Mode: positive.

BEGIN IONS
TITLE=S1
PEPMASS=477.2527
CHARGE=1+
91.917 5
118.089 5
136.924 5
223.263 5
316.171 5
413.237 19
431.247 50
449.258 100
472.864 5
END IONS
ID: Tentative formulas, best first: C23H41O8S+ 0.08. Mass differences fit CO to 449.258, CH2O2 to 431.247, CH2O2 + H2O to 413.237. RT 4.6 min.

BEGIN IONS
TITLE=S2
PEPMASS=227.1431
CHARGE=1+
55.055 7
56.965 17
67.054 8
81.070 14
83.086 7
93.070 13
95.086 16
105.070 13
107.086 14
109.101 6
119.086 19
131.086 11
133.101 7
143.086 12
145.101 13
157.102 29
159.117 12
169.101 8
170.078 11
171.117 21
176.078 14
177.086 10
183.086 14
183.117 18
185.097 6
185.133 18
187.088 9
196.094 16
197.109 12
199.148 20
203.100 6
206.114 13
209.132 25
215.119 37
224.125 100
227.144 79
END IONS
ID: Composition C16H19O+; not identified further. RT 3.6 min.
Fragment ions: 55.055 = C4H7+; 67.054 = C5H7+; 81.070 = C6H9+; 83.086 = C6H11+; 93.070 = C7H9+; 95.086 = C7H11+; 105.070 = C8H9+; 107.086 = C8H11+; 109.101 = C8H13+; 119.086 = C9H11+; 131.086 = C10H11+ (C6H8O lost); 143.086 = C11H11+ (C5H8O lost); 145.101 = C11H13+ (C5H6O lost); 157.102 = C12H13+ (C4H6O lost); 159.117 = C12H15+ (C4H4O lost); 169.101 = C13H13+ (C3H6O lost); 171.117 = C13H15+ (C3H4O lost); 183.117 = C14H15+ (C2H4O lost); 185.097 = C13H13O+ (C3H6 lost); 185.133 = C14H17+ (C2H2O lost); 199.148 = C15H19+ (CO lost); 209.132 = C16H17+ (H2O lost); 227.144 = C16H19O+ (precursor)

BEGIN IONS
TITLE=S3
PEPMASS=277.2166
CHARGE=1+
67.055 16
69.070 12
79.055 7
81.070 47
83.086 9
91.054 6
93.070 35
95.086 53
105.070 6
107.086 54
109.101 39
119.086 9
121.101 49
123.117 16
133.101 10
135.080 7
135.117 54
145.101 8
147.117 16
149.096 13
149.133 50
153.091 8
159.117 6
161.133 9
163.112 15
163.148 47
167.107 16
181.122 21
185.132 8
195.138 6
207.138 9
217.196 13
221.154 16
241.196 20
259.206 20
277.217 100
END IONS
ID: Composition C18H29O2+; not identified further. Likely class: Fatty Acyls. A better scan would help confirm this. RT 5.8 min.
Fragment ions: 67.055 = C5H7+; 69.070 = C5H9+; 79.055 = C6H7+; 81.070 = C6H9+; 83.086 = C6H11+; 91.054 = C7H7+; 93.070 = C7H9+; 95.086 = C7H11+; 105.070 = C8H9+; 107.086 = C8H11+; 109.101 = C8H13+; 119.086 = C9H11+; 123.117 = C9H15+; 135.080 = C9H11O+; 145.101 = C11H13+; 149.096 = C10H13O+; 149.133 = C11H17+; 153.091 = C9H13O2+; 159.117 = C12H15+; 161.133 = C12H17+; 163.112 = C11H15O+; 163.148 = C12H19+; 167.107 = C10H15O2+; 181.122 = C11H17O2+ (C7H12 lost); 195.138 = C12H19O2+ (C6H10 lost); 207.138 = C13H19O2+ (C5H10 lost); 217.196 = C16H25+ (C2H4O2 lost); 221.154 = C14H21O2+ (C4H8 lost); 241.196 = C18H25+ (2 H2O lost); 259.206 = C18H27O+ (H2O lost); 277.217 = C18H29O2+ (precursor)

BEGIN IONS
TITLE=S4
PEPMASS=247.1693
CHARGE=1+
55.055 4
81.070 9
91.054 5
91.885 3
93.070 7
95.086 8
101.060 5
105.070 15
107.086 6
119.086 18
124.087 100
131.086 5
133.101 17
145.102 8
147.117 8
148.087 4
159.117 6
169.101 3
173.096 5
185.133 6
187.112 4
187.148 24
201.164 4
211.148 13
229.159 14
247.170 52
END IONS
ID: Composition C16H23O2+; not identified further. RT 4.7 min.
Fragment ions: 55.055 = C4H7+; 81.070 = C6H9+; 91.054 = C7H7+; 93.070 = C7H9+; 95.086 = C7H11+; 101.060 = C5H9O2+; 105.070 = C8H9+; 107.086 = C8H11+; 119.086 = C9H11+; 131.086 = C10H11+; 145.102 = C11H13+; 159.117 = C12H15+ (C4H8O2 lost); 173.096 = C12H13O+ (C4H10O lost); 185.133 = C14H17+ (C2H6O2 lost); 187.112 = C13H15O+ (C3H8O lost); 187.148 = C14H19+ (C2H4O2 lost); 211.148 = C16H19+ (2 H2O lost); 229.159 = C16H21O+ (H2O lost); 247.170 = C16H23O2+ (precursor)

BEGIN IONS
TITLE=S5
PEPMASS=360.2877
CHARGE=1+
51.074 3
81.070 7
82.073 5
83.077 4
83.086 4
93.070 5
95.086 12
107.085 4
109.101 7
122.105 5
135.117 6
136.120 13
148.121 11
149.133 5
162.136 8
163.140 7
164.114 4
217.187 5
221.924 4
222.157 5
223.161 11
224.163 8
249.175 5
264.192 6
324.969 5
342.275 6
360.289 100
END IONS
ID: Fragments with one fitting formula: 109.101 C8H13+, 107.085 C8H11+, 95.086 C7H11+, 93.070 C7H9+, 83.086 C6H11+, 81.070 C6H9+. RT 4.6 min.

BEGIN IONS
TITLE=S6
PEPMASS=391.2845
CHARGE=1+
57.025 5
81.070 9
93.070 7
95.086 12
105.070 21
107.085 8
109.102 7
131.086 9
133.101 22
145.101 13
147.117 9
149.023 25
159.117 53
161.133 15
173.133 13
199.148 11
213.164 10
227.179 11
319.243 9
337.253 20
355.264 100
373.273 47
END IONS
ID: [M+H-H2O]+ of C24H40O5; probably cholic acid, CC(CCC(=O)O)C1CCC2C3C(O)CC4CC(O)CCC4(C)C3CC(O)C12C or a near isomer. Likely class: Steroids and steroid derivatives. RT 4.0 min.
Fragment ions: 81.070 = C6H9+; 93.070 = C7H9+; 95.086 = C7H11+; 105.070 = C8H9+; 107.085 = C8H11+; 109.102 = C8H13+; 131.086 = C10H11+; 145.101 = C11H13+; 149.023 = C8H5O3+; 159.117 = C12H15+; 161.133 = C12H17+; 173.133 = C13H17+; 199.148 = C15H19+; 213.164 = C16H21+; 227.179 = C17H23+; 319.243 = C24H31+ (H8O4 lost); 337.253 = C24H33O+ (3 H2O lost); 355.264 = C24H35O2+ (2 H2O lost)
Possible structures (probability): cholic acid, CC(CCC(=O)O)C1CCC2C3C(O)CC4CC(O)CCC4(C)C3CC(O)C12C as [M+H-H2O]+, p=0.45; 3beta-Hydroxy-11-oxo-5beta-cholan-24-oic Acid, CC(CCC(=O)O)C1CCC2C3CCC4CC(O)CCC4(C)C3C(=O)CC12C as [M+H]+, p=0.05; 3alpha,12beta-Dihydroxy-5beta-chol-9(11)-en-24-oic Acid, CC(CCC(=O)O)C1CCC2C3CCC4CC(O)CCC4(C)C3=CC(O)C12C as [M+H]+, p=0.05; other, p=0.45

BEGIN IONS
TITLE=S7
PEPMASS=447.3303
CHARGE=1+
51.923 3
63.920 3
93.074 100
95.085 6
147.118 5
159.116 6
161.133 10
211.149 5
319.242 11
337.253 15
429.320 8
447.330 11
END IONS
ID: Fragments with one fitting formula: 161.133 C12H17+, 95.085 C7H11+. RT 3.2 min.

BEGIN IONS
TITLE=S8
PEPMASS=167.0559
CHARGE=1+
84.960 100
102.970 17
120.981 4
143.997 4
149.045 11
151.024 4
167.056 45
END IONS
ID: Mass differences fit H2O to 149.045. Fragments with one fitting formula: 149.045 C5H9O5+. RT 2.1 min.

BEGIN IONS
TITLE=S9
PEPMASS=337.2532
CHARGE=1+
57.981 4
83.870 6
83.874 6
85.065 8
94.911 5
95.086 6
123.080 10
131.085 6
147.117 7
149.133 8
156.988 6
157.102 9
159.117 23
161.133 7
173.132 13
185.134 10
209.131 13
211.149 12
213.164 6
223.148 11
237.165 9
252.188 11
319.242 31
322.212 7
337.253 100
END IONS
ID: Best ion formula, uncertain: C24H33O+. RT 3.4 min.
Fragment ions: 85.065 = C5H9O+; 95.086 = C7H11+; 123.080 = C8H11O+; 131.085 = C10H11+; 149.133 = C11H17+; 157.102 = C12H13+; 159.117 = C12H15+; 161.133 = C12H17+; 173.132 = C13H17+; 185.134 = C14H17+; 211.149 = C16H19+; 213.164 = C16H21+; 223.148 = C17H19+; 237.165 = C18H21+; 252.188 = C19H24+•; 319.242 = C24H31+ (H2O lost); 337.253 = C24H33O+ (precursor)
Possible structures for C24H32O [M+H]+ (probability): C=CC1CC2=CC(=O)CCC2C2CCC3(C)C(C=CC)C(=C)CC3C12, p=0.18; C=C1CC2C3CC4(CC4)C4=CC(=O)CCC4C3CCC2(C)C1C=CC, p=0.13; other, p=0.69

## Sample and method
Acquired on: Q Exactive
Study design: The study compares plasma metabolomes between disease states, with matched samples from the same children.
Sample: run type: standard; extract: methanol-water 1:1; material: standard mix of compounds; method: C18 reverse phase, positive mode, Q Exactive
Study: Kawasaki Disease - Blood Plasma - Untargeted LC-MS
